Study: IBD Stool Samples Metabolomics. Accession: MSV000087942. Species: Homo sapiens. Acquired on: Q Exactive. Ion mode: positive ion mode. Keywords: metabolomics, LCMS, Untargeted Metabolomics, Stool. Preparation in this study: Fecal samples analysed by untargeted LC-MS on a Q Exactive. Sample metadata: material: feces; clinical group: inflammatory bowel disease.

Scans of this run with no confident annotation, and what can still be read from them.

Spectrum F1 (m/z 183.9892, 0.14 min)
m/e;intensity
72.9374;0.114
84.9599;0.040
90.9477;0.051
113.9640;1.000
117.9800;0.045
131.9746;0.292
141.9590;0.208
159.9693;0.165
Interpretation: Reads as inorganic or metal-containing ion.

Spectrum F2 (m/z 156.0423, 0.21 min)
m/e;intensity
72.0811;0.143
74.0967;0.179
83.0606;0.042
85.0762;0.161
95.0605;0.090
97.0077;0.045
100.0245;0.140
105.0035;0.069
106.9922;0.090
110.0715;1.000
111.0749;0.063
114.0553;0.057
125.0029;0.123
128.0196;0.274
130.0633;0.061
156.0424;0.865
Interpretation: Ion formula probably C5H11KNO2+. Another ion of the same compound would help confirm this. Some main peaks are unassigned, so the spectrum may be mixed.

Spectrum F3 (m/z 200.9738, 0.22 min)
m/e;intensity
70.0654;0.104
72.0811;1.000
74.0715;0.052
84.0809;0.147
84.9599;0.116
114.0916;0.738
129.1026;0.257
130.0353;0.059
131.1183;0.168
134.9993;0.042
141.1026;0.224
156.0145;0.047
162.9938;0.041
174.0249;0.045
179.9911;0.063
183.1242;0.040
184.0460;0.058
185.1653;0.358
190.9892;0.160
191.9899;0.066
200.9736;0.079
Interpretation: No formula scored well. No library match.

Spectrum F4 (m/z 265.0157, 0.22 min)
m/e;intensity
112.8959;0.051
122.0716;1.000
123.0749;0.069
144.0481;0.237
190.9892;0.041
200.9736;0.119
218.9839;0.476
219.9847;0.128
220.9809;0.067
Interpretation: Reads as inorganic or metal-containing ion. This scan alone may not settle the call.

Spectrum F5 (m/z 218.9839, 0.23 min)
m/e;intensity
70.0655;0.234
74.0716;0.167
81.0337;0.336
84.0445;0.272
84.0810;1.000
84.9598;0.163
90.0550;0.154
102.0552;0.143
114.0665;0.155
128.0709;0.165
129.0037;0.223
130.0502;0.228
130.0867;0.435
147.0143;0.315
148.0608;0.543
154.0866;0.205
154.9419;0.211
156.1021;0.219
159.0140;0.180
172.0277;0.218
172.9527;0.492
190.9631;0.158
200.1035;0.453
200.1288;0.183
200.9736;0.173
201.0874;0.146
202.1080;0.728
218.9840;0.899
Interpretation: Ion formula probably C7H4N2NaO3S+. The call may need more than this one scan.

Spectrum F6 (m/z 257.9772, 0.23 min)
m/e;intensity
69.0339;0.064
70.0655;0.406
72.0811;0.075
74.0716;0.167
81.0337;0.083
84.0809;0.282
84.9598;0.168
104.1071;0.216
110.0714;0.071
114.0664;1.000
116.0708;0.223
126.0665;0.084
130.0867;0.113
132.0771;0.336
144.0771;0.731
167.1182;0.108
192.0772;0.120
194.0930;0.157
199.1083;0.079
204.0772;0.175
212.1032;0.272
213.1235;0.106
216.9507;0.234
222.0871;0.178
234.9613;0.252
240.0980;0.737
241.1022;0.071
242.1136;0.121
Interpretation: Reads as inorganic or metal-containing ion. This scan alone may not settle the call.

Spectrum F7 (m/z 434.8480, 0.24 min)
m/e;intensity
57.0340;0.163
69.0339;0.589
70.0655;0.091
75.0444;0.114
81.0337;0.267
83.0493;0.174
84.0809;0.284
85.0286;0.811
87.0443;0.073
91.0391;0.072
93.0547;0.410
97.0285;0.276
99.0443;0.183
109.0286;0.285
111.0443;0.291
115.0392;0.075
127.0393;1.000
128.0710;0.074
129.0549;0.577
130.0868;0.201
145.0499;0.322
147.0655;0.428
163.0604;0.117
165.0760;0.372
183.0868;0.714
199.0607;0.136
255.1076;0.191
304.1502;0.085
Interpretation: Reads as inorganic or metal-containing ion. This scan alone may not settle the call.

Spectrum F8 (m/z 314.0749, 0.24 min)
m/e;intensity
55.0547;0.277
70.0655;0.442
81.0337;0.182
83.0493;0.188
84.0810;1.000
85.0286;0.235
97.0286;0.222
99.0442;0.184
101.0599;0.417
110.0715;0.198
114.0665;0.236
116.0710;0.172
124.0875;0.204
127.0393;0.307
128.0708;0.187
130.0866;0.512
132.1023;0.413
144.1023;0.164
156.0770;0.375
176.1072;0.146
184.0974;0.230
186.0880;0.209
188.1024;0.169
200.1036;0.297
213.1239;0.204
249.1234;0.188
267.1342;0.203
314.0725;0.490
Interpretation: Ion formula probably C10H17KN3O6+. Another ion of the same compound would help confirm this.
Fragment ions: 314.0725 = precursor | 200.1036 = C8H14N3O3+ | 188.1024 = C7H14N3O3+ | 186.0880 = C7H12N3O3+ | 184.0974 = C9H14NO3+ | 156.0770 = C6H10N3O2+ | 144.1023 = C7H14NO2+ | 132.1023 = C6H14NO2+ | 130.0866 = C6H12NO2+ | 128.0708 = C6H10NO2+ | 127.0393 = C6H7O3+ | 124.0875 = C6H10N3+ | 116.0710 = C5H10NO2+ | 114.0665 = C4H8N3O+ | 110.0715 = C5H8N3+ | 101.0599 = C5H9O2+ | 99.0442 = C5H7O2+ | 97.0286 = C5H5O2+ | 85.0286 = C4H5O2+ | 84.0810 = C5H10N+ | 83.0493 = C5H7O+ | 81.0337 = C5H5O+ | 70.0655 = C4H8N+ | 55.0547 = C4H7+
